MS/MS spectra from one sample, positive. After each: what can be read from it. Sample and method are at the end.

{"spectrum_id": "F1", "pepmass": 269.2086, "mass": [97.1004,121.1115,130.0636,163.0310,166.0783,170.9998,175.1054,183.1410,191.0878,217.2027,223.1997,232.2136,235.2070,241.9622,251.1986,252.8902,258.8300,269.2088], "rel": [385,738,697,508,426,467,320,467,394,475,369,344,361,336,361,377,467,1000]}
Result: Ion formula C16H29O3+; adduct and structure open. This scan alone may not settle the call. Some main peaks are unassigned, so the spectrum may be mixed. Eluted at 6.1 min.

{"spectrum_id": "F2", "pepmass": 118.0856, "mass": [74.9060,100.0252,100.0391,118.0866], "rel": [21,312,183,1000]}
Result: Tentative composition C5H12NO2+. This scan alone may not settle the call. Eluted at 6.3 min.

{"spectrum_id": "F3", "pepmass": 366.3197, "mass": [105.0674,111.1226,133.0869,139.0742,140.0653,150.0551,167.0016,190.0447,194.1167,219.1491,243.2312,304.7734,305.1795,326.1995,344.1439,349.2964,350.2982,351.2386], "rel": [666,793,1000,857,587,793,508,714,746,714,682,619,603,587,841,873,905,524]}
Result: Ion formula C19H44NO5+; adduct and structure open. This scan alone may not settle the call. Eluted at 6.5 min.

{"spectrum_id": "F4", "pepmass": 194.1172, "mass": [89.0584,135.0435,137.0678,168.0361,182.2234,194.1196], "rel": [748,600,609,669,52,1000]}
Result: Neutral losses: C3H9N to 135.0435. By mass alone: 89.0584 C4H9O2+. Possible markers: 89.0584 (polyethylene glycol unit). Formula: undetermined. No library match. Eluted at 6.0 min.

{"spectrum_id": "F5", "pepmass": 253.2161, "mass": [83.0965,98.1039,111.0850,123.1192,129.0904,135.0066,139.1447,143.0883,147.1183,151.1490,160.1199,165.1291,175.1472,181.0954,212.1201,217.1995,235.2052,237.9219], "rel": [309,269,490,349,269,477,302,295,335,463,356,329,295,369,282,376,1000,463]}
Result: Ion formula C16H29O2+; adduct and structure open. Some main peaks are unassigned, so the spectrum may be mixed. Eluted at 7.0 min.

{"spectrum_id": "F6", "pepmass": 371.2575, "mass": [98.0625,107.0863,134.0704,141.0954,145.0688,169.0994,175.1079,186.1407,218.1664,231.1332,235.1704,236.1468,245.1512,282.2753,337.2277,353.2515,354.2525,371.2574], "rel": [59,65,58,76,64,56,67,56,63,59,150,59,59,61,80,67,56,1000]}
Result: Tentative composition C24H35O3+. Eluted at 6.0 min.

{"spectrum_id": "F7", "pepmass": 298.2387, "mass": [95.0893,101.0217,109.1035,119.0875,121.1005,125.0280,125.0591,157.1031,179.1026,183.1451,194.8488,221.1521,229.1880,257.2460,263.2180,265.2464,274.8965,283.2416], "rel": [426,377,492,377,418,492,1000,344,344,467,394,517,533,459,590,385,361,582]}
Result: Tentative composition C17H32NO3+. Some main peaks are unassigned, so the spectrum may be mixed. Eluted at 5.9 min.

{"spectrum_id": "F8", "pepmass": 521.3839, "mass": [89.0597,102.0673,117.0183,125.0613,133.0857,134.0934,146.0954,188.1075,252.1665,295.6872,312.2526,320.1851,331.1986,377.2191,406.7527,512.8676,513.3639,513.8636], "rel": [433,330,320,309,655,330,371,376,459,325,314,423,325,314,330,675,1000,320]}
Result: By mass alone: 89.0597 C4H9O2+. Possible markers: 89.0597 (polyethylene glycol unit). Formula: undetermined. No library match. Eluted at 7.3 min.

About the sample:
Organism or sample type: Homo sapiens
Mass spectrometer: maXis
Run details: method: C18 positive ESI, maXis Q-TOF; material: skin swab, Armpit; treatment: personal products resumed; time: week 8; clinical group: healthy
Title: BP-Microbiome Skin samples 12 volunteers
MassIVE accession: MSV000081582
